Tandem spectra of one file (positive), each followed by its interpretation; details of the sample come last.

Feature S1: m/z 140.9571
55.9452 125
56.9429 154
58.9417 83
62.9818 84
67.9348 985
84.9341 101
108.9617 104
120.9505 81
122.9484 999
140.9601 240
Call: Likely inorganic or metal-containing ion. Estimated probability 0.80.

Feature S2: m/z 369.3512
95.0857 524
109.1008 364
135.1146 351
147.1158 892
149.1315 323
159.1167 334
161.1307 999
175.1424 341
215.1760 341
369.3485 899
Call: The ion is C27H45+. Estimated probability 1.00.
Peaks: 95.0857 C7H11+; 109.1008 C8H13+; 147.1158 C11H15+; 149.1315 C11H17+; 159.1167 C12H15+; 369.3485 C27H45+ precursor

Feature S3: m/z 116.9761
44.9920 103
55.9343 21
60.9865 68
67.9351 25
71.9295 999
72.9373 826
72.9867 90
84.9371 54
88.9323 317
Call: Likely inorganic or metal-containing ion. Estimated probability 0.80.

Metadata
Sample origin: Homo sapiens
Acquired on: 6545 Q-TOF LC/MS
Study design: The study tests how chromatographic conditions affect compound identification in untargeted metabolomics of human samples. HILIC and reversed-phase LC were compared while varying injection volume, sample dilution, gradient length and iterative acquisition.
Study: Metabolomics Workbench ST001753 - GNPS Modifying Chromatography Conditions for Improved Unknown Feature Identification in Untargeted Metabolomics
Tags: GNPS
